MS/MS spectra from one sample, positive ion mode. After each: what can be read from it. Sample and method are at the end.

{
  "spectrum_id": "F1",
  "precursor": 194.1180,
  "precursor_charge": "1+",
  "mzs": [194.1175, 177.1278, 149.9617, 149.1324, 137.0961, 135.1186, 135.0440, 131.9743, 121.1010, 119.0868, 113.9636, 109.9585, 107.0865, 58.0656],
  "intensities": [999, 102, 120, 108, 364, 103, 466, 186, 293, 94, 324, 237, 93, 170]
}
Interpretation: C11H16NO2+; most likely C11H15NO2 as [M+H]+. No structure assigned. Retention time: 198 s.

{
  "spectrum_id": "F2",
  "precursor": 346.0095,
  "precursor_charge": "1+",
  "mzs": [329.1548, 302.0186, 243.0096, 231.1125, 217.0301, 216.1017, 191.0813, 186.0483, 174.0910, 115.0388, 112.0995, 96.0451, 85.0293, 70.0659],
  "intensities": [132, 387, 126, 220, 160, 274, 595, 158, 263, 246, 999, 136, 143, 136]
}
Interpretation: Mass differences fit CO2 to 302.0186. Low-mass fragments fit 115.0388 C5H7O3+, 96.0451 C5H6NO+, 85.0293 C4H5O2+, 70.0659 C4H8N+. Formula: undetermined. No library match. Retention time: 198 s.

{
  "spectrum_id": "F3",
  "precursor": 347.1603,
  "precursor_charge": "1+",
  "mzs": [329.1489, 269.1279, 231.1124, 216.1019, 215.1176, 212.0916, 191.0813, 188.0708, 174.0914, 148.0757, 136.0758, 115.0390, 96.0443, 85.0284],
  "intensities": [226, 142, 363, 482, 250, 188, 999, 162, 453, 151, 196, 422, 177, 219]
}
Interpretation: Tentative composition C18H23N2O5+. Retention time: 199 s.
Fragment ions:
- 329.1489 C18H21N2O4+ (loss of H2O)
- 269.1279 C16H17N2O2+ (loss of C2H6O3)
- 231.1124 C13H15N2O2+
- 216.1019 C13H14NO2+
- 215.1176 C13H15N2O+
- 212.0916 C10H14NO4+
- 191.0813 C10H11N2O2+
- 188.0708 C11H10NO2+
- 174.0914 C11H12NO+
- 148.0757 C9H10NO+
- 136.0758 C8H10NO+
- 115.0390 C5H7O3+
- 96.0443 C5H6NO+
- 85.0284 C4H5O2+

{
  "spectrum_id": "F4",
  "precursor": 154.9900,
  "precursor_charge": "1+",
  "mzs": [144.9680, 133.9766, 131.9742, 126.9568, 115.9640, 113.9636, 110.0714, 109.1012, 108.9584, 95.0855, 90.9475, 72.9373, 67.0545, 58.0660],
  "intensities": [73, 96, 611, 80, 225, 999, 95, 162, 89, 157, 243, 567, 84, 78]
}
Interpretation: Likely iron adduct ion: FeC4H7N2O+. Retention time: 200 s.

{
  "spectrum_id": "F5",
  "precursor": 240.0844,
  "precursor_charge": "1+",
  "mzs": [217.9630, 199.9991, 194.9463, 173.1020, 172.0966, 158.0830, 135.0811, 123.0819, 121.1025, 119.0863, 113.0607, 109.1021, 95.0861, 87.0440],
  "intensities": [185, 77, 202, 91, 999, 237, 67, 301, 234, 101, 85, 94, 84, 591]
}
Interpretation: Low-mass fragments fit 113.0607 C6H9O2+, 87.0440 C4H7O2+. Formula: undetermined. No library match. Retention time: 200 s.

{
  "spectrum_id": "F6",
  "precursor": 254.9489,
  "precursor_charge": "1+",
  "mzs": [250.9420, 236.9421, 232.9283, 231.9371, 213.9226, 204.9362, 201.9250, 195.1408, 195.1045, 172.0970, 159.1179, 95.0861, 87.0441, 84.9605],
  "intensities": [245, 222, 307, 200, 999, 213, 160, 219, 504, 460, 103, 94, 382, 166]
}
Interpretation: Likely iron adduct ion: FeC4H9NO6S+. Retention time: 202 s.

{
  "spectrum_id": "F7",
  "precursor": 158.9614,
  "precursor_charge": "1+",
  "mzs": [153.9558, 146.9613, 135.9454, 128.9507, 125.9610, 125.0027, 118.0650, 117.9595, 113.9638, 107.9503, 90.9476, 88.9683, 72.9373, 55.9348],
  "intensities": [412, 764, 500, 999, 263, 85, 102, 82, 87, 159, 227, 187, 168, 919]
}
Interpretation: Reads as inorganic or metal-containing ion. Retention time: 202 s.

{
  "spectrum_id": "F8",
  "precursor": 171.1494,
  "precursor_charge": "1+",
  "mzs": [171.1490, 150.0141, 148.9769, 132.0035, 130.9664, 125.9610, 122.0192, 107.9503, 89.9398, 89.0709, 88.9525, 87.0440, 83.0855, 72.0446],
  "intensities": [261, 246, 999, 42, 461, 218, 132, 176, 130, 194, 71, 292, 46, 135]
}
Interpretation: Tentative composition C9H19N2O+. Much of the strong signal is not assigned to this ion. Retention time: 205 s.

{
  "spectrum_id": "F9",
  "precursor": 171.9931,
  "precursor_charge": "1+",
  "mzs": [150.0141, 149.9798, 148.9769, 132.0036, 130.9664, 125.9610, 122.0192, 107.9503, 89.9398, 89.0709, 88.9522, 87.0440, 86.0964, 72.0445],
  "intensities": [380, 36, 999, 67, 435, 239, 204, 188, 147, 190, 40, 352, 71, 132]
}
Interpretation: Reads as inorganic or metal-containing ion. This scan alone may not settle the call. Retention time: 206 s.

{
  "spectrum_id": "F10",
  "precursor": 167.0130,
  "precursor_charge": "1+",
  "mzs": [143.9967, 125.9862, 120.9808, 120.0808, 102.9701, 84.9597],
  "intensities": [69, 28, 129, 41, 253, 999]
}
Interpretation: Reads as inorganic or metal-containing ion. Retention time: 206 s.

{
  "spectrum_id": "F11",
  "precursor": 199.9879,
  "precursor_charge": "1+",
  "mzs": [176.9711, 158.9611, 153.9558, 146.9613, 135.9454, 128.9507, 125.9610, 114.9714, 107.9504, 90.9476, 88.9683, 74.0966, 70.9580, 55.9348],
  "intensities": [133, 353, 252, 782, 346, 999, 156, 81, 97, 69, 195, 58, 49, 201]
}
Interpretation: Reads as inorganic or metal-containing ion. Retention time: 212 s.

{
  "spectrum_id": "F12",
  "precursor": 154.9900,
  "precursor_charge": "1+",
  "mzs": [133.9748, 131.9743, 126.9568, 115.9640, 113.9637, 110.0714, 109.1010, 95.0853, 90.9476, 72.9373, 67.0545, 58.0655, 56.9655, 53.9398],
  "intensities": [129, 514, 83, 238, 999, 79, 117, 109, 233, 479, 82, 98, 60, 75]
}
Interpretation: Reads as inorganic or metal-containing ion. Retention time: 212 s.

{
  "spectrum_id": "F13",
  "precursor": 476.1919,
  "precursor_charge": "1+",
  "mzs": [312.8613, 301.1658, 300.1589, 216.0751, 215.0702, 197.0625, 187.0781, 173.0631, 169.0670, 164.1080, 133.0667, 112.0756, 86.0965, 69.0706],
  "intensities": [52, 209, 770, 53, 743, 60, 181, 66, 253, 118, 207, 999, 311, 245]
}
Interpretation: C24H30NO9+; most likely C24H29NO9 as [M+H]+. No structure assigned. Retention time: 213 s.
Fragment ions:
- 301.1658 C15H25O6+
- 300.1589 C18H22NO3+
- 215.0702 C13H11O3+
- 164.1080 C10H14NO+
- 112.0756 C6H10NO+
- 86.0965 C5H12N+
- 69.0706 C5H9+

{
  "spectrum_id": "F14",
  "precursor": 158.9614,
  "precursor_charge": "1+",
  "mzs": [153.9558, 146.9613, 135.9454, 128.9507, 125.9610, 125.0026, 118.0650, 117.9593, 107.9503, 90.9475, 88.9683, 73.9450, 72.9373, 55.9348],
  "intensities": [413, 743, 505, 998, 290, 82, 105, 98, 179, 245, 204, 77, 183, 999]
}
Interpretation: Reads as inorganic or metal-containing ion. Retention time: 213 s.

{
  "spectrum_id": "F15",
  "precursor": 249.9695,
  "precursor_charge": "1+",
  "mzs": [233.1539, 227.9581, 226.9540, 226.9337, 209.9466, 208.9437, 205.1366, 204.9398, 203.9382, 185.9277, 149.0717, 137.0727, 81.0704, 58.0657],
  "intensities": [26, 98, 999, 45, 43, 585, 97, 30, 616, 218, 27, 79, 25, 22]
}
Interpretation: Reads as inorganic or metal-containing ion. Retention time: 214 s.

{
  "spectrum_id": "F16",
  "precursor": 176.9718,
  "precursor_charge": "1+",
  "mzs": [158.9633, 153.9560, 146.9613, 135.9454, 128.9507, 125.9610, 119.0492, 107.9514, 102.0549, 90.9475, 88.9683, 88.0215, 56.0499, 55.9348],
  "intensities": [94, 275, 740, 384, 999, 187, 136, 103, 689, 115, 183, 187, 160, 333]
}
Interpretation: Reads as inorganic or metal-containing ion. Retention time: 214 s.

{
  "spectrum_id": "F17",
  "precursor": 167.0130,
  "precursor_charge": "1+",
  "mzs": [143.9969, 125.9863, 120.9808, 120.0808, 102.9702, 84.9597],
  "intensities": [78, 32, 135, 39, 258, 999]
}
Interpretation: Reads as inorganic or metal-containing ion. Retention time: 217 s.

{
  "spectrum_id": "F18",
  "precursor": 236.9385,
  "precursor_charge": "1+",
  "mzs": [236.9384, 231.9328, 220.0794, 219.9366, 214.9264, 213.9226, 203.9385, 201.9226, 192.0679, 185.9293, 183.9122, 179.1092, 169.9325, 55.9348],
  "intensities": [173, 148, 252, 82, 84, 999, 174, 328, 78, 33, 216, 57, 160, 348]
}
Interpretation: Reads as inorganic or metal-containing ion. Retention time: 217 s.

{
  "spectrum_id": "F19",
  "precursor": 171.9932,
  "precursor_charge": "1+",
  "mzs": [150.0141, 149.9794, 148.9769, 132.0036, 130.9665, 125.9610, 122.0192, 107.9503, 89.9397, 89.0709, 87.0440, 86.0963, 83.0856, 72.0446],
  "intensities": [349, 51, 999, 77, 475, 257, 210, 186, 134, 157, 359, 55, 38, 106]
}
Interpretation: Reads as inorganic or metal-containing ion. This scan alone may not settle the call. Retention time: 219 s.

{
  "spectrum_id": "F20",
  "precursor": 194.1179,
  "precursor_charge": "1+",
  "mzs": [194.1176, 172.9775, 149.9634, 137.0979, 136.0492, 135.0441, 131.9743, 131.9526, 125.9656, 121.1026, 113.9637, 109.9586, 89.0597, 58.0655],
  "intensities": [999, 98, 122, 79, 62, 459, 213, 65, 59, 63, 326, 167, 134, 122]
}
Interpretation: Tentative composition C11H16NO2+. Retention time: 220 s.

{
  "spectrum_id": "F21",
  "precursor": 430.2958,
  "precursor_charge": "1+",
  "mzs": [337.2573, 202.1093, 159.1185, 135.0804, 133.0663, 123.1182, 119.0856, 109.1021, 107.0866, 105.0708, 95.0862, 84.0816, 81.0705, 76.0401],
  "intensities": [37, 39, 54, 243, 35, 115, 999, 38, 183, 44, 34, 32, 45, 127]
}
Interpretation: [M+H-2H2O]+ of C26H43NO6, probably glycohyocholic acid, CC(CCC(=O)NCC(=O)O)C1CCC2C3C(O)C(O)C4CC(O)CCC4(C)C3CCC12C. This scan alone may not settle the call. Retention time: 220 s.
Candidates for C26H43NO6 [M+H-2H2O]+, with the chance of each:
- glycohyocholic acid, CC(CCC(=O)NCC(=O)O)C1CCC2C3C(O)C(O)C4CC(O)CCC4(C)C3CCC12C, p=0.74
- none of these, p=0.26
Fragment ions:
- 135.0804 C9H11O+
- 119.0856 C9H11+
- 105.0708 C8H9+
- 81.0705 C6H9+
- 76.0401 C2H6NO2+

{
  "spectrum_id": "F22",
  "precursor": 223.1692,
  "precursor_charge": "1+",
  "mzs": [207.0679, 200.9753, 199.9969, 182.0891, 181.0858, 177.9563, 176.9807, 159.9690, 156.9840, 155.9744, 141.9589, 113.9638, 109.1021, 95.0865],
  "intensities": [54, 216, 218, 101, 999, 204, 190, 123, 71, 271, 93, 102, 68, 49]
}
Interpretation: Composition C14H23O2+; not identified further. This scan alone may not settle the call. Much of the strong signal is not assigned to this ion. Retention time: 221 s.

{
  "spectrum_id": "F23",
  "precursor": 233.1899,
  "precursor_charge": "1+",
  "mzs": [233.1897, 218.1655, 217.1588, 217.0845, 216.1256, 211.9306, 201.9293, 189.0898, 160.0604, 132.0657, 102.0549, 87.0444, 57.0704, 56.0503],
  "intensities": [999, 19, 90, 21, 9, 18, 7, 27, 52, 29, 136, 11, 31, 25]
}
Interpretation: Tentative composition C16H25O+. This spectrum alone may not be enough to confirm it. Retention time: 224 s.

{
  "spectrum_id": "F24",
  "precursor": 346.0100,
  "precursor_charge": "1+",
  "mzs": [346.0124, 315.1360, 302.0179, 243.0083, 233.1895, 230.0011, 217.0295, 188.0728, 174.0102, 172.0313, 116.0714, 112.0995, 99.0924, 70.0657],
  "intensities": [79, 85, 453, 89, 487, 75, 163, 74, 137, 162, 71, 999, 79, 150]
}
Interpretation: Reads as metal adduct ion. Retention time: 225 s.

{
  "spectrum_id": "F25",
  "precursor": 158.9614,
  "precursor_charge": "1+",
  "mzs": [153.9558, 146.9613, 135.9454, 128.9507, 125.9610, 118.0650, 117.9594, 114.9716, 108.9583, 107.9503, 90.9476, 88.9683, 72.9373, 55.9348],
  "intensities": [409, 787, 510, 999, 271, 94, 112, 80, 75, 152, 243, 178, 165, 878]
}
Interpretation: Reads as inorganic or metal-containing ion. Retention time: 225 s.

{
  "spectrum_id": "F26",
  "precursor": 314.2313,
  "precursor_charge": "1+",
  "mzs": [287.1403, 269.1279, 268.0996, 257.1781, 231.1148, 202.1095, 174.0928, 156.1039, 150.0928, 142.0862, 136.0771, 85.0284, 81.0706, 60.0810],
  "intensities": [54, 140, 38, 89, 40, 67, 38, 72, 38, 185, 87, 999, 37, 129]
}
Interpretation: Tentative composition C17H32NO4+. Retention time: 227 s.
Fragment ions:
- 142.0862 C7H12NO2+
- 85.0284 C4H5O2+
- 60.0810 C3H10N+

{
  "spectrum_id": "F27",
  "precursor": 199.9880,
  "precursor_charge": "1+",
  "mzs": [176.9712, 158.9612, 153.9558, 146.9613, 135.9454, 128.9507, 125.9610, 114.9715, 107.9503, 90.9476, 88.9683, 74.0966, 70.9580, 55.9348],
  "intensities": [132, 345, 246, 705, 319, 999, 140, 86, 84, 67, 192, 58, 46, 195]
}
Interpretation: Reads as inorganic or metal-containing ion. Retention time: 227 s.

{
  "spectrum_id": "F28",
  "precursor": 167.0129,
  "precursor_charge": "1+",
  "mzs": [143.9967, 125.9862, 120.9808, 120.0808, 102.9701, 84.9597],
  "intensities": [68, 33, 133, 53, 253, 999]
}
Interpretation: Reads as inorganic or metal-containing ion. Retention time: 227 s.

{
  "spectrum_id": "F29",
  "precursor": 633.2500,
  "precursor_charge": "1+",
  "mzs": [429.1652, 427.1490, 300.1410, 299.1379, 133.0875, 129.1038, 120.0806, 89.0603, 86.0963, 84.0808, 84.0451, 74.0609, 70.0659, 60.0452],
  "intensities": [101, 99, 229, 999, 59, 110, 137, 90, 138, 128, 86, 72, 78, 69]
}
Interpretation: Low-mass fragments fit 120.0806 C8H10N+, 89.0603 C4H9O2+, 86.0963 C5H12N+, 84.0808 C5H10N+, 84.0451 C4H6NO+, 74.0609 C3H8NO+, 70.0659 C4H8N+, 60.0452 C2H6NO+. Formula: undetermined. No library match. Retention time: 234 s.

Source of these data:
Species: Homo sapiens
Acquired on: Q Exactive
Preparation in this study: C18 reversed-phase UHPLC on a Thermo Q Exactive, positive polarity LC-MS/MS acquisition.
Material: blood plasma
Method: C18 RP-UHPLC, positive mode, Q Exactive
Dataset: ONR HumanStudy
Repository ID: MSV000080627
